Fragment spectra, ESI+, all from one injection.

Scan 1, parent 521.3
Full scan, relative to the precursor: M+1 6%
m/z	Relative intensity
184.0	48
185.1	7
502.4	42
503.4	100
Tentative composition C26H51NO7P+. What was isolated is the M+1 isotope of that ion. Retention 39.7 min. CE 35.

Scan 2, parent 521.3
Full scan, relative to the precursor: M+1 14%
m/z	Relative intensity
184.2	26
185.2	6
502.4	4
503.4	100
Tentative composition C26H51NO7P+. What was isolated is the M+1 isotope of that ion. Retention 39.8 min. CE 35.

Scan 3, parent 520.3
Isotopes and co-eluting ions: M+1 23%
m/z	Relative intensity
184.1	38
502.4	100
Tentative composition C26H51NO7P+. A better scan would help confirm this. Retention 39.8 min. CE 35.

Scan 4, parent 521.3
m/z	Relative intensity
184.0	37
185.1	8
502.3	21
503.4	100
Tentative composition C26H51NO7P+. What was isolated is the M+1 isotope of that ion. Retention 39.8 min. CE 35.

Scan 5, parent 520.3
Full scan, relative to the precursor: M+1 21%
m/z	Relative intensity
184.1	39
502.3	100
Likely the lipid LPC 18:2 (C26H50NO7P, [M+H]+). (p = 0.72). Retention 39.8 min. CE 35.

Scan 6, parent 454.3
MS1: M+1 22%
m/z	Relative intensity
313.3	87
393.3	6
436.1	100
Tentative composition C21H45NO7P+. A better scan would help confirm this. Retention 39.9 min. CE 35.

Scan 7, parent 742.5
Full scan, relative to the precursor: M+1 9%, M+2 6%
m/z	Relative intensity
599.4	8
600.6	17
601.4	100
Tentative composition C41H77NO8P+. A better scan would help confirm this. (p = 0.70). Retention 39.9 min. CE 35.

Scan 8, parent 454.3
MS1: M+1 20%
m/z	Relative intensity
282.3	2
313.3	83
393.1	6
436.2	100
Tentative composition C21H45NO7P+. A better scan would help confirm this. Retention 39.9 min. CE 35.

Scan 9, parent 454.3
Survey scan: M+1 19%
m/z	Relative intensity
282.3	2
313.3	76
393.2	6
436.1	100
Tentative composition C21H45NO7P+. A better scan would help confirm this. Retention 39.9 min. CE 35.

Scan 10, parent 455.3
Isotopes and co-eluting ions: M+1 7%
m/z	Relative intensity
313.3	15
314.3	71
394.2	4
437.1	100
Tentative composition C21H45NO7P+. What was isolated is the M+1 isotope of that ion. Retention 40.0 min. CE 35.

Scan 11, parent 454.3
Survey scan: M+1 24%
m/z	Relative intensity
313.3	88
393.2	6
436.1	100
Tentative composition C21H45NO7P+. A better scan would help confirm this. Retention 40.0 min. CE 35.

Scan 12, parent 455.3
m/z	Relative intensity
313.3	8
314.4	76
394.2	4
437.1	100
Tentative composition C21H45NO7P+. What was isolated is the M+1 isotope of that ion. Retention 40.0 min. CE 35.

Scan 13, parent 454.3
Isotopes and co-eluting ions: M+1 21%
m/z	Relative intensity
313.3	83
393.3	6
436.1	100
Tentative composition C21H45NO7P+. A better scan would help confirm this. Retention 40.0 min. CE 35.

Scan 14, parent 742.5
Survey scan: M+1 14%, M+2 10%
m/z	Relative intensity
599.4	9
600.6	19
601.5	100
Tentative composition C41H77NO8P+. A better scan would help confirm this. (p = 0.70). Retention 40.0 min. CE 35.

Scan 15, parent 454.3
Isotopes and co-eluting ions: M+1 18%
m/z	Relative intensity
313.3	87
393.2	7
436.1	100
Tentative composition C21H45NO7P+. A better scan would help confirm this. Retention 40.0 min. CE 35.

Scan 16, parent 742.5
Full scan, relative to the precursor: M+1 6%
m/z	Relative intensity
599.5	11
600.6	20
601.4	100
Tentative composition C41H77NO8P+. A better scan would help confirm this. Retention 40.0 min. CE 35.

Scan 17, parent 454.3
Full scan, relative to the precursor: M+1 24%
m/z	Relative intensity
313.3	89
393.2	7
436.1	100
Tentative composition C21H45NO7P+. Retention 40.1 min. CE 35.

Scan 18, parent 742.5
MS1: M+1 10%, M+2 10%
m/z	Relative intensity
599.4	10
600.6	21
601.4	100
Tentative composition C41H77NO8P+. A better scan would help confirm this. Retention 40.1 min. CE 35.

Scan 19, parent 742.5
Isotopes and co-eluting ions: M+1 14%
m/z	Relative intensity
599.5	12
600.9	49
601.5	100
Tentative composition C41H77NO8P+. A better scan would help confirm this. (p = 0.70). Retention 40.2 min. CE 35.

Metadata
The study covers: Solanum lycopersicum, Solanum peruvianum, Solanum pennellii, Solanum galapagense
MS platform: LTQ-FT (Thermo Fisher Scientific)
Sample: tissue: fruit; cultivar: LA0372; organism: Solanum peruvianum
Data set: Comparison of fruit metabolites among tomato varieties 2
